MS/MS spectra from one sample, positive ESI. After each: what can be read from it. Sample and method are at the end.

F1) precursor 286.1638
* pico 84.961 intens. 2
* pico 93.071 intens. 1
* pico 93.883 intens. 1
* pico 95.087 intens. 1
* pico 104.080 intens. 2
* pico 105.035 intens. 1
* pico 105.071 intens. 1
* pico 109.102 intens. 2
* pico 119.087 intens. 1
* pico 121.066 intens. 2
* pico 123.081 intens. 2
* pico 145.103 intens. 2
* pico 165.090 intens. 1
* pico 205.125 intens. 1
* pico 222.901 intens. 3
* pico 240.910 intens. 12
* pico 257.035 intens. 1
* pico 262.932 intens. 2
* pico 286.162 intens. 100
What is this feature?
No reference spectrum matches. No formula scored well. Low-mass fragments fit 123.081 C8H11O+, 109.102 C8H13+, 105.071 C8H9+. RT = 2.3 min

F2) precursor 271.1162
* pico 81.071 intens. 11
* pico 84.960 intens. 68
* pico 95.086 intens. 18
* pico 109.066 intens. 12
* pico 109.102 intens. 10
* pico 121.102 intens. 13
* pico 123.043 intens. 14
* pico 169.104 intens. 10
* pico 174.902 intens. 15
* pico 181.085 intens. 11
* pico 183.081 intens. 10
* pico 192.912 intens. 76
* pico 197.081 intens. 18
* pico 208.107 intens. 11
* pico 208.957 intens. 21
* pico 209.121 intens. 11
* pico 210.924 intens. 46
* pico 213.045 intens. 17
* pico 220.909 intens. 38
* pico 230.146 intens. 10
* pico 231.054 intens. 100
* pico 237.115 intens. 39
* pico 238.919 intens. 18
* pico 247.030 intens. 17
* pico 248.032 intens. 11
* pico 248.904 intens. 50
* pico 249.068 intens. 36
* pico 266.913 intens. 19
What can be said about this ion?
Reads as inorganic or metal-containing ion. This scan alone may not settle the call. Confidence 0.78. RT = 2.3 min

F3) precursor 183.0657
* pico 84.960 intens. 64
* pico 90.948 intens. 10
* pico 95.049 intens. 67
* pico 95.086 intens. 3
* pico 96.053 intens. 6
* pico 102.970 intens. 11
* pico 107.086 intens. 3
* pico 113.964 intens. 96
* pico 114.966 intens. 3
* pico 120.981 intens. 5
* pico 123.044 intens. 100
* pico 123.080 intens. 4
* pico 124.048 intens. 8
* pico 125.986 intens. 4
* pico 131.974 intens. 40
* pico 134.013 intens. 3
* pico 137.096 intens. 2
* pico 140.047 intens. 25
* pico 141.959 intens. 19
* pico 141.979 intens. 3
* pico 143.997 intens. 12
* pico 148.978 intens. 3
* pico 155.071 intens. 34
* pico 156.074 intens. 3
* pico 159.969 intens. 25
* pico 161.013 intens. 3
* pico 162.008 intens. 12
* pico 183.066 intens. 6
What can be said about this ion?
Ion formula C9H11O4+; adduct and structure open. This scan alone may not settle the call. Much of the strong signal is not assigned to this ion. RT = 2.3 min

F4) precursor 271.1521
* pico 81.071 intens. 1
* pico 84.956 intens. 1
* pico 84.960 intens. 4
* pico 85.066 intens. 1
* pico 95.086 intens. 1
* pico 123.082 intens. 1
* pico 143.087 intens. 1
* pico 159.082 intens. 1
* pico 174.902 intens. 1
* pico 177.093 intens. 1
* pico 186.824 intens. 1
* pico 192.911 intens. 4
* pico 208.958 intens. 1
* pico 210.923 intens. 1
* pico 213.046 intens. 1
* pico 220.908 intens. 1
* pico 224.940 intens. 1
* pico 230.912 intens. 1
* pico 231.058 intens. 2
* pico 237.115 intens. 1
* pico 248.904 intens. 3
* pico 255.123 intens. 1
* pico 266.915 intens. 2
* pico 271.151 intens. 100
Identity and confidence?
Tentative composition C12H24NaO5+. Another ion of the same compound would help confirm this. RT = 2.3 min

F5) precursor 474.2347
* pico 81.070 intens. 16 (C6H9+)
* pico 84.082 intens. 4
* pico 89.061 intens. 3
* pico 95.086 intens. 3
* pico 99.044 intens. 18 (C5H7O2+)
* pico 102.091 intens. 15 (C5H12NO+)
* pico 115.040 intens. 9
* pico 123.117 intens. 45 (C9H15+)
* pico 124.121 intens. 4
* pico 130.011 intens. 2
* pico 133.087 intens. 2
* pico 140.069 intens. 3
* pico 159.065 intens. 16 (C7H11O4+)
* pico 202.111 intens. 2
* pico 203.055 intens. 23 (C8H11O6+)
* pico 216.124 intens. 66 (C10H18NO4+)
* pico 217.129 intens. 4
* pico 220.084 intens. 4
* pico 260.113 intens. 100 (C11H18NO6+)
* pico 261.120 intens. 11
* pico 279.238 intens. 2
* pico 303.299 intens. 2
* pico 457.435 intens. 2
* pico 474.233 intens. 60 (C22H36NO10+ (precursor))
What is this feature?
Tentative composition C22H36NO10+. Confidence 0.70. RT = 2.3 min

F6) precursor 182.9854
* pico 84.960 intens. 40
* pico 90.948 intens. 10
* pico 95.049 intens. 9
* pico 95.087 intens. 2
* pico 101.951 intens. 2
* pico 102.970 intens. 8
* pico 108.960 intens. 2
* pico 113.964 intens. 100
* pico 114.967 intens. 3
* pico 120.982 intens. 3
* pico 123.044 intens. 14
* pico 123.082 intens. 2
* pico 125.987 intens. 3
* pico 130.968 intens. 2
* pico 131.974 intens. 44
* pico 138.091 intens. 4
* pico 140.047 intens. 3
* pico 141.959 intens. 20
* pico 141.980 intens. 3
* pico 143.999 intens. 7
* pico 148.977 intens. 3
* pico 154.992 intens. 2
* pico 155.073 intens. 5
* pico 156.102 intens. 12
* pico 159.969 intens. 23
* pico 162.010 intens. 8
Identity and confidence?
Reads as inorganic or metal-containing ion. Confidence 0.80. RT = 2.3 min

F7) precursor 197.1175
* pico 81.071 intens. 6 (C6H9+)
* pico 91.054 intens. 10 (C7H7+)
* pico 93.070 intens. 12 (C7H9+)
* pico 106.992 intens. 9
* pico 107.086 intens. 26 (C8H11+ (loss of C3H6O3))
* pico 109.065 intens. 36 (C7H9O+ (loss of C4H8O2))
* pico 109.102 intens. 12 (C8H13+ (loss of C3H4O3))
* pico 113.964 intens. 10
* pico 119.087 intens. 6
* pico 125.003 intens. 24
* pico 131.975 intens. 8
* pico 133.101 intens. 21 (C10H13+ (loss of CH2O2 + H2O))
* pico 135.117 intens. 30 (C10H15+ (loss of CH2O3))
* pico 136.113 intens. 6
* pico 137.096 intens. 52 (C9H13O+ (loss of C2H4O2))
* pico 138.100 intens. 10
* pico 140.071 intens. 36
* pico 150.057 intens. 7
* pico 154.123 intens. 100
* pico 155.126 intens. 18
* pico 158.003 intens. 14
* pico 161.096 intens. 19 (C11H13O+ (loss of 2 H2O))
* pico 174.986 intens. 10
* pico 176.014 intens. 7
* pico 178.053 intens. 6
* pico 179.107 intens. 57 (C11H15O2+ (loss of H2O))
* pico 180.111 intens. 10
* pico 197.118 intens. 43 (C11H17O3+ (precursor))
Identity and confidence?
Ion C11H17O3+, likely [M+H]+ of C11H16O3; structure open. Confidence 0.83. RT = 2.3 min.
Structure candidates for C11H16O3 [M+H]+, most likely first: Loliolide, CC1(C)CC(O)CC2(C)OC(=O)C=C12 (36%) | 3-Oxo-2(R)-(2Z)2-penten-1(R)-yl-cyclopentaneacetic acid, CC=CCC1CC(=O)CC1CC(=O)O (3%) | something else (61%)

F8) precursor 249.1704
* pico 75.045 intens. 11 (C3H7O2+)
* pico 84.960 intens. 4
* pico 91.055 intens. 3
* pico 97.065 intens. 20 (C6H9O+)
* pico 105.034 intens. 7 (C7H5O+)
* pico 115.075 intens. 84 (C6H11O2+)
* pico 116.080 intens. 3
* pico 117.091 intens. 100 (C6H13O2+)
* pico 119.086 intens. 4
* pico 124.088 intens. 3
* pico 131.086 intens. 4 (C10H11+)
* pico 145.102 intens. 4
* pico 147.082 intens. 5
* pico 151.040 intens. 3
* pico 157.103 intens. 3
* pico 161.098 intens. 3
* pico 175.121 intens. 3
* pico 175.133 intens. 15 (C9H19O3+ (loss of C3H6O2))
* pico 191.073 intens. 9
* pico 191.108 intens. 5
* pico 193.084 intens. 46
* pico 203.110 intens. 3
* pico 205.089 intens. 4
* pico 205.124 intens. 4
* pico 226.048 intens. 9
* pico 232.930 intens. 3
* pico 233.085 intens. 3
* pico 233.118 intens. 8
Identity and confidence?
Ion C12H25O5+, likely [M+H]+ of C12H24O5; structure open. Confidence 0.81. RT = 2.3 min

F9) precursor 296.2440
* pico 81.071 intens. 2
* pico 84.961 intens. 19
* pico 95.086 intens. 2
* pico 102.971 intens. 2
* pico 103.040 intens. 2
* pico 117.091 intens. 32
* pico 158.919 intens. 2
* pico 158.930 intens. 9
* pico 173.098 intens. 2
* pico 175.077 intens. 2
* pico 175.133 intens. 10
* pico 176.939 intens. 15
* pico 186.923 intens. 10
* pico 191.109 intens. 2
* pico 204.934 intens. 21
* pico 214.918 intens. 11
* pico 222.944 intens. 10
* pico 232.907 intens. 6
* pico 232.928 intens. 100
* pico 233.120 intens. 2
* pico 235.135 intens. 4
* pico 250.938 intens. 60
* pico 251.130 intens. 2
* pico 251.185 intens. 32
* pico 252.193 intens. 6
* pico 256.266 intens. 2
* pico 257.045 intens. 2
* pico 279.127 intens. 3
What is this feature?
Reads as inorganic or metal-containing ion. This scan alone may not settle the call. Confidence 0.71. RT = 2.3 min

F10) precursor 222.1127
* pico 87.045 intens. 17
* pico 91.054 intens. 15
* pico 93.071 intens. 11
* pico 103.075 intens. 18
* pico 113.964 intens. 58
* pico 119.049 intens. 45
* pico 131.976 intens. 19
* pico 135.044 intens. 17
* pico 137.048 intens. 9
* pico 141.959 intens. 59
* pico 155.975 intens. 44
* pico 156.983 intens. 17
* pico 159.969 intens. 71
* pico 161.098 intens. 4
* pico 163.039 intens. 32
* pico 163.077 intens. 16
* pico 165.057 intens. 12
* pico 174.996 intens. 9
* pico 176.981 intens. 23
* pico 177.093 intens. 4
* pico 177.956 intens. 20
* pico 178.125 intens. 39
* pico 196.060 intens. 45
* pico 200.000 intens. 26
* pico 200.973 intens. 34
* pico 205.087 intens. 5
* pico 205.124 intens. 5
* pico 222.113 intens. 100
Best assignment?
Ion formula C12H16NO3+; adduct and structure open. This scan alone may not settle the call. Much of the strong signal is not assigned to this ion. RT = 2.4 min

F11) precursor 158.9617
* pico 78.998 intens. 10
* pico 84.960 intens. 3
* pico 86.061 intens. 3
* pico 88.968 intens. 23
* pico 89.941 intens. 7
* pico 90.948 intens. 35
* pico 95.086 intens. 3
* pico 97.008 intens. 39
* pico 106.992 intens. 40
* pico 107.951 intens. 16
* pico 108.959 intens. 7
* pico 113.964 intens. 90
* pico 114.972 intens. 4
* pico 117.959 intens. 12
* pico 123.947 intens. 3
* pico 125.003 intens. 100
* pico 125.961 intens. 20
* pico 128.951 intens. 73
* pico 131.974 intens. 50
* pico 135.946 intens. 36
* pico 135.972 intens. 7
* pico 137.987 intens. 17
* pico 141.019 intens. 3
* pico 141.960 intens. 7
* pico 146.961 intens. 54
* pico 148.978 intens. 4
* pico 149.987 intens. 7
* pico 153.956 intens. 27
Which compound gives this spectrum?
Reads as inorganic or metal-containing ion. Confidence 0.80. RT = 2.4 min

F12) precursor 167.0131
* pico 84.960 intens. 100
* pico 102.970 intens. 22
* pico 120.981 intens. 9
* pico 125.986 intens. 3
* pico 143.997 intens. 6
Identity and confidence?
Reads as calcium adduct ion (CaC5H7N2O2+). Confidence 0.89. RT = 2.4 min

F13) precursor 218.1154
* pico 83.050 intens. 8 (C5H7O+)
* pico 89.061 intens. 3
* pico 95.086 intens. 3 (C7H11+)
* pico 101.060 intens. 4 (C5H9O2+)
* pico 111.044 intens. 25 (C6H7O2+)
* pico 113.060 intens. 4 (C6H9O2+)
* pico 128.952 intens. 3
* pico 129.056 intens. 4
* pico 133.102 intens. 3
* pico 154.943 intens. 9
* pico 155.070 intens. 37
* pico 156.076 intens. 10
* pico 159.119 intens. 3
* pico 172.953 intens. 29
* pico 173.081 intens. 41 (C9H12NNaO+•)
* pico 174.086 intens. 5
* pico 176.974 intens. 8
* pico 178.052 intens. 5
* pico 190.965 intens. 4
* pico 194.943 intens. 21
* pico 195.946 intens. 3
* pico 196.941 intens. 4
* pico 197.014 intens. 10
* pico 199.098 intens. 3
* pico 201.057 intens. 11
* pico 201.095 intens. 3
* pico 203.146 intens. 4
* pico 218.115 intens. 100 (C11H17NNaO2+ (precursor))
What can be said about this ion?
Ion C11H17NNaO2+, likely [M+Na]+ of C11H17NO2; structure open. Confidence 0.77. RT = 2.4 min

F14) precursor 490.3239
* pico 81.071 intens. 5 (C6H9+)
* pico 87.045 intens. 24 (C4H7O2+)
* pico 89.060 intens. 100 (C4H9O2+)
* pico 99.045 intens. 6 (C5H7O2+)
* pico 101.930 intens. 6
* pico 102.092 intens. 6
* pico 123.118 intens. 16 (C9H15+)
* pico 133.086 intens. 72 (C6H13O3+)
* pico 140.070 intens. 7
* pico 177.114 intens. 8
* pico 216.124 intens. 39 (C10H18NO4+)
* pico 232.932 intens. 5
* pico 244.120 intens. 8
* pico 258.136 intens. 10
* pico 273.954 intens. 6
* pico 276.149 intens. 28
* pico 447.356 intens. 6
Annotation?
Ion formula C21H48NO11+; adduct and structure open. This scan alone may not settle the call. Confidence 0.91. RT = 2.4 min

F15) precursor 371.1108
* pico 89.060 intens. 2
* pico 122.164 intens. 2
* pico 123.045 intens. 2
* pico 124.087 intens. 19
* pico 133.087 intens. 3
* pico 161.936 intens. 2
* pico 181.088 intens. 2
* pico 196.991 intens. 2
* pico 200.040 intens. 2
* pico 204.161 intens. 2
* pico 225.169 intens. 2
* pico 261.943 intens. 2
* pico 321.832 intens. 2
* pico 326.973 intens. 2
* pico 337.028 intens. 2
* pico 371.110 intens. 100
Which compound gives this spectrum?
Tentative composition C18H20NaO7+. This scan alone may not settle the call. RT = 2.4 min

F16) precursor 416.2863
* pico 86.097 intens. 9
* pico 87.044 intens. 10 (C4H7O2+)
* pico 89.060 intens. 100 (C4H9O2+)
* pico 90.064 intens. 7
* pico 116.072 intens. 2
* pico 131.071 intens. 2
* pico 133.086 intens. 57 (C6H13O3+)
* pico 134.091 intens. 3
* pico 177.112 intens. 28 (C8H17O4+)
* pico 283.180 intens. 5
* pico 323.211 intens. 2
* pico 399.266 intens. 6
Identity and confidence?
Ion C18H42NO9+, likely [M+NH4]+ of C18H38O9; structure open. Class: Organooxygen compounds. Confidence 0.81. RT = 2.4 min.
Structure candidates for C18H38O9 [M+NH4]+, most likely first: 3,6,9,12,15,18,21,24-octaoxahexacosan-1-ol, CCOCCOCCOCCOCCOCCOCCOCCOCCO (41%) | something else (59%)

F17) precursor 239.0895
* pico 84.961 intens. 12
* pico 87.045 intens. 11 (C4H7O2+)
* pico 89.060 intens. 20 (C4H9O2+)
* pico 93.071 intens. 5 (C7H9+)
* pico 95.086 intens. 4 (C7H11+)
* pico 103.075 intens. 96 (C5H11O2+)
* pico 109.065 intens. 3
* pico 119.087 intens. 5
* pico 121.102 intens. 3
* pico 123.081 intens. 5 (C8H11O+)
* pico 133.087 intens. 13
* pico 147.103 intens. 15
* pico 154.124 intens. 4
* pico 163.076 intens. 4
* pico 174.993 intens. 4
* pico 179.072 intens. 4
* pico 179.109 intens. 6
* pico 181.087 intens. 4
* pico 193.124 intens. 5
* pico 194.946 intens. 5
* pico 195.124 intens. 4
* pico 199.999 intens. 5
* pico 217.077 intens. 4
* pico 217.962 intens. 6
* pico 221.119 intens. 6
* pico 222.117 intens. 3
* pico 223.157 intens. 10
* pico 239.089 intens. 100 (C10H16NaO5+ (precursor))
What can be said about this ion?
Tentatively Lactone G (AA-DEG), O=C1CCCCC(=O)OCCOCCO1 (C10H16O5, [M+Na]+). Another ion of the same compound would help confirm this. Confidence 0.57. RT = 2.4 min

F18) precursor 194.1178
* pico 89.060 intens. 2
* pico 93.070 intens. 1
* pico 107.049 intens. 4 (C7H7O+ (loss of C4H9NO))
* pico 109.065 intens. 1
* pico 109.959 intens. 2
* pico 113.964 intens. 12
* pico 131.974 intens. 6
* pico 135.044 intens. 52 (C8H7O2+ (loss of C3H9N))
* pico 135.080 intens. 1
* pico 136.048 intens. 5
* pico 137.096 intens. 1
* pico 149.060 intens. 1
* pico 149.096 intens. 1
* pico 149.962 intens. 2
* pico 150.055 intens. 4 (C8H8NO2+ (loss of C3H8))
* pico 154.123 intens. 2
* pico 166.050 intens. 4
* pico 170.973 intens. 2
* pico 172.978 intens. 1
* pico 177.055 intens. 2
* pico 178.050 intens. 4
* pico 194.118 intens. 100 (C11H16NO2+ (precursor))
What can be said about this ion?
Tentative composition C11H16NO2+. Confidence 0.79. RT = 2.4 min

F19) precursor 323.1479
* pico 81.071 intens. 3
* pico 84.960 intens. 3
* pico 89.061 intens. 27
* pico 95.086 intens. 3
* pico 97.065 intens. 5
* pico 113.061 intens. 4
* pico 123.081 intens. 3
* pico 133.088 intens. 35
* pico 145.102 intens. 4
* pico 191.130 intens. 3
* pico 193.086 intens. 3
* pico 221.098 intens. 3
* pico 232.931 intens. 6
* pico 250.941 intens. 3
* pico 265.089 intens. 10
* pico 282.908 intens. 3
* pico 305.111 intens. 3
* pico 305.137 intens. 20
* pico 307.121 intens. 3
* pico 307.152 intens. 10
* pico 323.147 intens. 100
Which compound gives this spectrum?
Ion C15H24NaO6+, likely [M+Na]+ of C15H24O6; structure open. RT = 2.4 min

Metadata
Sample origin: Zea mays
Mass spectrometer: Q-Exactive
Preparation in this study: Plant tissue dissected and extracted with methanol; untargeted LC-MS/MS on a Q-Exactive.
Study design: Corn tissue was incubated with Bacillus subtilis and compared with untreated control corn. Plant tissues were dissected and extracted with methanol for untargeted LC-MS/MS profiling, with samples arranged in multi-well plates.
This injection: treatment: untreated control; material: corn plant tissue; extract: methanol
Study: Corn-Bacillus Interaction V
Repository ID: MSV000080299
